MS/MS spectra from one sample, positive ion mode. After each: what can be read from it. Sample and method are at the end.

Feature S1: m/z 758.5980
758.599,2 C39H84NO12+ (precursor)
447.346,4
329.305,6 C20H41O3+
286.282,2
285.278,11 C18H37O2+
257.247,5 C16H33O2+
241.253,3
221.138,3
197.227,2
177.112,14 C8H17O4+
175.133,5 C9H19O3+
173.118,2
161.117,7 C8H17O3+
135.102,2
133.086,23 C6H13O3+
131.107,5 C7H15O2+
131.071,3
129.091,4
127.148,2
125.133,3
118.094,2
117.091,31 C6H13O2+
115.076,3
113.133,4 C8H17+
111.117,8 C8H15+
99.117,6 C7H15+
97.102,13 C7H13+
90.063,4
89.060,100 C4H9O2+
87.081,3
87.045,16 C4H7O2+
86.105,3
85.102,44 C6H13+
85.065,2
83.086,10 C6H11+
What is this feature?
[M+NH4]+ of C39H80O12; a weak lead is CCCCCCCCCCCCCCCCCOCCOCCOCCOCCOCCOCCOCCOCCOCCOCCOCCO or something close to it. Class: Organooxygen compounds. Confidence 0.52. Retention 6.0 min.

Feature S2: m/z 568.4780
552.455,4
551.451,9 C30H63O8+ loss of NH3
447.347,4
357.336,2
327.201,7 C14H31O8+
313.310,4
302.278,3
301.274,10 C18H37O3+
285.279,3
257.247,4
239.149,3
221.138,3
213.221,4 C14H29O+
191.128,2
177.112,15
175.133,4 C9H19O3+
172.141,3
171.138,5 C10H19O2+
169.195,4 C12H25+
134.089,4
133.086,51
131.070,2
127.148,3
125.133,3
117.091,13 C6H13O2+
113.133,4 C8H17+
111.117,9 C8H15+
99.117,7 C7H15+
97.102,13 C7H13+
90.064,5
89.060,100
87.081,3
87.045,6 C4H7O2+
86.105,3
85.102,43 C6H13+
83.086,8 C6H11+
What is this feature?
[M+NH4]+ of C30H62O8; a weak lead is CCCCCCCCCCCCCCCCOCCOCCOCCOCCOCCOCCOCCO or something close to it. Class: Organooxygen compounds. Confidence 0.52. Retention 6.0 min.
Structure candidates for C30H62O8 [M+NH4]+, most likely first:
  CCCCCCCCCCCCCCCCOCCOCCOCCOCCOCCOCCOCCO (0.52)
  other (0.48)

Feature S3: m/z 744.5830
744.583,4 C38H82NO12+ (precursor)
727.558,3
447.348,3
357.336,3
313.310,4 C20H41O2+
221.138,4
177.112,19 C8H17O4+
161.117,3
134.089,4
133.086,54 C6H13O3+
131.071,3
117.091,12 C6H13O2+
111.117,4
99.117,3
97.102,7 C7H13+
90.064,4
89.060,100 C4H9O2+
87.045,13 C4H7O2+
86.105,2
85.102,23 C6H13+
83.086,5 C6H11+
What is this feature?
[M+NH4]+ of C38H78O12; a weak lead is CCCCCCCCCCCCCCCCOCCOCCOCCOCCOCCOCCOCCOCCOCCOCCOCCO or something close to it. Class: Organooxygen compounds. Confidence 0.52. Retention 6.0 min.

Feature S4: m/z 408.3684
392.345,11
391.342,33 C22H47O5+ loss of NH3
285.278,3
257.045,2
196.126,3
195.123,34 C8H19O5+
177.112,9
151.097,7 C6H15O4+
134.091,3
133.086,41
117.093,3
111.117,3
107.071,7 C4H11O3+
97.103,4
90.064,5
89.060,100
87.045,2
85.102,19 C6H13+
83.086,3
Best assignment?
[M+NH4]+ of C22H46O5; a weak lead is 2-[2-[2-(2-tetradecoxyethoxy)ethoxy]ethoxy]ethanol, CCCCCCCCCCCCCCOCCOCCOCCOCCO or something close to it. Class: Organooxygen compounds. Confidence 0.69. Retention 6.0 min.
Structure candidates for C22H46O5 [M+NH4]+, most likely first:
  2-[2-[2-(2-tetradecoxyethoxy)ethoxy]ethoxy]ethanol, CCCCCCCCCCCCCCOCCOCCOCCOCCO (0.69)
  other (0.31)

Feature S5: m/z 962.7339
447.347,8 C28H47O4+
301.273,9 C18H37O3+
258.251,3
257.247,15 C16H33O2+
233.174,3
231.195,6 C13H27O3+
221.138,4
213.221,6 C14H29O+
177.112,12 C8H17O4+
175.133,9 C9H19O3+
174.157,6
173.154,46 C10H21O2+
169.195,5 C12H25+
161.117,7 C8H17O3+
135.102,3
133.086,27 C6H13O3+
131.107,5 C7H15O2+
131.070,4
129.091,4
118.094,3
117.091,56 C6H13O2+
115.112,31 C7H15O+
115.076,3
113.133,4 C8H17+
111.117,8 C8H15+
107.071,2
101.096,5 C6H13O+
99.117,7 C7H15+
97.102,12 C7H13+
90.064,4
89.060,100 C4H9O2+
87.081,2
87.045,18 C4H7O2+
86.105,3
85.102,43 C6H13+
83.086,5 C6H11+
Identity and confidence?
Ion C49H104NO16+, likely [M+NH4]+ of C49H100O16; structure open. Confidence 0.71. Retention 6.0 min.

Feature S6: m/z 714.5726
714.570,3 C37H80NO11+ (precursor)
447.346,4
329.305,7 C20H41O3+
301.274,8 C18H37O3+
286.282,3
285.279,11 C18H37O2+
257.247,5 C16H33O2+
241.257,4
221.138,4
213.225,2
197.226,3
186.160,2
185.154,5 C11H21O2+
177.115,12
175.133,6 C9H19O3+
169.195,3
161.117,6 C8H17O3+
133.086,24
131.107,6 C7H15O2+
131.070,3
129.091,3
127.150,3
125.132,4 C9H17+
118.096,2
117.091,31 C6H13O2+
113.133,6 C8H17+
111.117,11 C8H15+
99.117,9 C7H15+
97.102,16 C7H13+
90.064,4
89.060,100
87.081,3
87.045,13 C4H7O2+
86.106,4
85.102,50 C6H13+
83.086,11 C6H11+
Which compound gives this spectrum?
[M+NH4]+ of C37H76O11; a weak lead is CCCCCCCCCCCCCCCCCOCCOCCOCCOCCOCCOCCOCCOCCOCCOCCO or something close to it. Class: Organooxygen compounds. Confidence 0.52. Retention 6.0 min.

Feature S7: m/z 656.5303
656.528,3 C34H74NO10+ (precursor)
640.508,3
639.505,5 C34H71O10+ loss of NH3
447.346,4
415.253,3
357.336,3
313.309,5
301.273,3
221.138,4
177.112,18
175.133,2
143.107,3
134.089,4
133.086,53
131.070,2
117.091,13 C6H13O2+
111.117,5 C8H15+
99.117,4
97.102,9 C7H13+
90.064,4
89.060,100
87.045,9 C4H7O2+
85.102,25 C6H13+
83.086,4 C6H11+
What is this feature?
[M+NH4]+ of C34H70O10; a weak lead is CCCCCCCCCCCCCCCCOCCOCCOCCOCCOCCOCCOCCOCCOCCO or something close to it. Class: Organooxygen compounds. Confidence 0.66. Retention 6.0 min.
Structure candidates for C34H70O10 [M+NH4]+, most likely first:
  CCCCCCCCCCCCCCCCOCCOCCOCCOCCOCCOCCOCCOCCOCCO (0.66)
  other (0.34)

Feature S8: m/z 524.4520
508.429,6
507.425,13 C28H59O7+ loss of NH3
447.346,2
315.289,3
313.310,5
283.175,11 C12H27O7+
257.247,4 C16H33O2+
239.149,2
195.123,3
177.112,14
171.138,2
134.089,3
133.086,43
131.107,5 C7H15O2+
117.091,5 C6H13O2+
111.117,4
99.117,3
97.102,6 C7H13+
90.063,4
89.060,100
87.045,5 C4H7O2+
85.102,23 C6H13+
83.086,4 C6H11+
What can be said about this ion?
[M+NH4]+ of C28H58O7; a weak lead is CCCCCCCCCCCCCCCCOCCOCCOCCOCCOCCOCCO or something close to it. Class: Organooxygen compounds. Confidence 0.52. Retention 6.0 min.
Structure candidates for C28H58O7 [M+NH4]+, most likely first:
  CCCCCCCCCCCCCCCCOCCOCCOCCOCCOCCOCCO (0.47)
  other (0.53)

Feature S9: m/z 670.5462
590.433,5
546.405,5
545.403,12
447.346,2
329.304,4 C20H41O3+
286.281,3
285.279,11 C18H37O2+
258.251,3
257.247,13 C16H33O2+
241.253,2
221.138,2
197.226,2
186.157,4
185.154,8 C11H21O2+
177.112,13
175.133,4
161.119,5
133.086,14
131.107,11 C7H15O2+
129.091,2
127.148,3
125.134,2
117.091,16 C6H13O2+
113.134,4
111.117,7 C8H15+
107.071,2
99.117,6 C7H15+
97.102,10 C7H13+
90.064,4
89.060,100
87.081,2
87.045,10 C4H7O2+
86.105,3
85.102,41 C6H13+
83.086,7 C6H11+
What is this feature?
[M+NH4]+ of C35H72O10; a weak lead is CCCCCCCCCCCCCCOCC(C)OCC(C)OCC(C)OCCOCCOCCOCCOCCOCCO or something close to it. Class: Organooxygen compounds. Confidence 0.51. Retention 6.0 min.

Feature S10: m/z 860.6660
860.665,2 C44H94NO14+ (precursor)
765.532,2
447.347,4
329.305,6 C20H41O3+
286.282,3
285.279,12 C18H37O2+
241.252,4
221.138,3
197.226,3
177.112,14 C8H17O4+
175.133,3
173.117,2
161.117,8 C8H17O3+
135.102,2
133.086,30 C6H13O3+
131.107,5 C7H15O2+
131.070,3
129.091,4 C7H13O2+
127.148,3
125.133,4
118.095,2
117.091,37 C6H13O2+
113.133,4
113.060,2
111.117,8 C8H15+
99.117,5 C7H15+
97.102,12 C7H13+
90.064,4
89.060,100 C4H9O2+
87.081,2
87.045,17 C4H7O2+
86.105,2
85.102,42 C6H13+
85.065,2
83.086,9 C6H11+
Annotation?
[M+NH4]+ of C44H90O14; a weak lead is CCCCCCCCCCCCCCCCCCOCCOCCOCCOCCOCCOCCOCCOCCOCCOCCOCCOCCOCCO or something close to it. Class: Organooxygen compounds. Confidence 0.52. Retention 6.0 min.

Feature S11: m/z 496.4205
480.397,7
479.394,15 C26H55O7+ loss of NH3
447.347,3
329.305,2
285.279,6
283.175,12 C12H27O7+
221.138,2
195.123,2
177.112,16
134.089,4
133.086,53
117.091,4 C6H13O2+
111.117,3
107.071,2
99.117,3
97.102,6 C7H13+
90.064,5
89.060,100
87.045,5 C4H7O2+
85.102,18 C6H13+
83.086,4
Identity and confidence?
[M+NH4]+ of C26H54O7; a weak lead is 3,6,9,12,15,18-Hexaoxadotriacontan-1-ol, CCCCCCCCCCCCCCOCCOCCOCCOCCOCCOCCO or something close to it. Class: Organooxygen compounds. Confidence 0.59. Retention 6.0 min.
Structure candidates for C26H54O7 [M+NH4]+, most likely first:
  3,6,9,12,15,18-Hexaoxadotriacontan-1-ol, CCCCCCCCCCCCCCOCCOCCOCCOCCOCCOCCO (0.59)
  other (0.41)

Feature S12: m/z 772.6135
677.482,4
447.346,3
329.305,7 C20H41O3+
301.273,8 C18H37O3+
286.282,2
285.279,12 C18H37O2+
257.247,4 C16H33O2+
241.252,4 C16H33O+
221.138,6 C10H21O5+
213.221,3
197.227,3
177.112,14 C8H17O4+
175.133,7 C9H19O3+
169.195,3
161.117,6 C8H17O3+
135.102,3
133.086,24 C6H13O3+
131.107,6 C7H15O2+
131.070,2
129.091,4
127.148,3
125.133,4 C9H17+
118.095,2
117.091,35 C6H13O2+
113.133,5 C8H17+
111.117,11 C8H15+
99.117,8 C7H15+
97.102,16 C7H13+
90.064,5
89.060,100 C4H9O2+
87.081,4
87.045,14 C4H7O2+
86.105,3
85.102,52 C6H13+
83.086,11 C6H11+
Best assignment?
[M+NH4]+ of C40H82O12; a weak lead is CCCCCCCCCCCCCCCCCCOCCOCCOCCOCCOCCOCCOCCOCCOCCOCCOCCO or something close to it. Class: Organooxygen compounds. Confidence 0.52. Retention 6.0 min.

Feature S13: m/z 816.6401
721.507,8
447.347,3
329.305,6 C20H41O3+
286.282,3
285.279,13 C18H37O2+
257.247,3
241.252,4
221.138,3
197.227,3
177.112,16 C8H17O4+
175.133,4
161.117,7 C8H17O3+
141.164,2
135.102,2
133.086,25 C6H13O3+
131.107,6 C7H15O2+
131.070,3
129.091,3
127.148,3
125.133,4 C9H17+
117.091,31 C6H13O2+
113.133,3
111.117,8 C8H15+
99.117,5 C7H15+
97.102,14 C7H13+
90.064,5
89.060,100 C4H9O2+
87.082,3
87.045,15 C4H7O2+
86.105,3
85.102,42 C6H13+
85.065,3
83.086,10 C6H11+
Identity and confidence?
[M+NH4]+ of C42H86O13; a weak lead is CCCCCCCCCCCCCOCCOCCOCCOCCOCCOCCOCCOCCOCCOCCOCCOCCOCCCCC or something close to it. Class: Organooxygen compounds. Confidence 0.52. Retention 6.1 min.

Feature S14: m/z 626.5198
547.409,5
546.406,20
545.403,5
502.379,18
501.376,53
447.345,5
329.305,13 C20H41O3+
302.277,4
301.273,16 C18H37O3+
285.279,12 C18H37O2+
257.247,7 C16H33O2+
241.252,6 C16H33O+
221.138,5
213.221,7 C14H29O+
191.127,3
186.157,7
185.154,14 C11H21O2+
177.112,10
175.133,11 C9H19O3+
169.195,6 C12H25+
135.102,3
133.086,32
131.107,6 C7H15O2+
127.148,4 C9H19+
125.133,5 C9H17+
117.091,30 C6H13O2+
113.133,7 C8H17+
111.117,17 C8H15+
99.117,11 C7H15+
97.102,20 C7H13+
89.060,100
87.081,6 C5H11O+
87.045,15 C4H7O2+
86.105,4
85.102,70 C6H13+
83.086,12 C6H11+
Identity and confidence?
Ion C33H72NO9+, likely [M+NH4]+ of C33H68O9; structure open. Class: Organooxygen compounds. Confidence 0.99. Retention 6.1 min.
Structure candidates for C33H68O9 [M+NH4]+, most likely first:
  CCCCCCCCCCCCOCC(C)OCC(C)OCC(C)OCC(C)OCC(C)OCCOCCOCCO (0.05)
  CCCCCCCCCCCCCCOCC(C)OCC(C)OCC(C)OCCOCCOCCOCCOCCO (0.04)
  CCCCCCCCCCCCOCCOCCOCCOCCOCCOCCOCCOCCOCCCCC (0.03)
  CCCCCCCCCCCCCCOCCOCCOCCOCCOCCOCCOCCOCCOC(C)C (in silico) (0.03)
  other (0.85)

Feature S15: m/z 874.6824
447.346,3
302.277,2
301.273,9 C18H37O3+
258.251,5
257.247,27 C16H33O2+
237.170,2
221.138,3
213.221,5 C14H29O+
177.112,14 C8H17O4+
175.133,6 C9H19O3+
169.195,6 C12H25+
161.117,6 C8H17O3+
135.102,2
133.086,16 C6H13O3+
131.107,8 C7H15O2+
131.070,2
129.091,3
127.148,2
117.091,28 C6H13O2+
113.133,5 C8H17+
111.117,8 C8H15+
99.117,8 C7H15+
97.102,10 C7H13+
90.064,4
89.060,100 C4H9O2+
87.081,3
87.045,14 C4H7O2+
86.105,2
85.102,43 C6H13+
83.086,5 C6H11+
Identity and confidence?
Ion C45H96NO14+, likely [M+NH4]+ of C45H92O14; structure open. Confidence 0.73. Retention 6.1 min.

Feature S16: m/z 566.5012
566.503,7 C31H68NO7+ (precursor)
523.419,7
521.442,7 C29H61O7+ loss of C2H7N
447.349,6
330.309,6
329.305,23
312.298,7
311.294,31 C20H39O2+
301.274,11 C18H37O3+
285.279,7 C18H37O2+
271.263,22 C17H35O2+
257.247,5 C16H33O2+
241.253,5 C16H33O+
213.222,8 C14H29O+
177.112,11
175.135,12 C12H17N+•
171.141,9
169.195,5 C12H25+
143.107,13 C8H15O2+
133.086,38
131.107,4 C7H15O2+
125.133,6 C9H17+
125.000,5
117.091,21 C6H13O2+
115.076,13 C6H11O2+
113.133,8 C8H17+
111.117,16 C8H15+
103.076,12 C5H11O2+
101.061,5
99.117,10 C7H15+
97.102,22 C7H13+
89.060,100
87.081,14 C5H11O+
87.045,10 C4H7O2+
85.102,64 C6H13+
83.086,12 C6H11+
What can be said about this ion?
Ion C31H68NO7+, likely [M+NH4]+ of C31H64O7; structure open. Class: Organooxygen compounds. Confidence 0.79. Retention 6.1 min.

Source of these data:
Source given for the study: environmental samples
Acquired on: Q-Exactive
Preparation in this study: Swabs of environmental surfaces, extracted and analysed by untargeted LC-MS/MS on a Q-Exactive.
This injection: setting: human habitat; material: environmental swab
Data set: MS Human Habitat Group 2
Keywords: Human habitat, metabolomics, meta-metabolomics
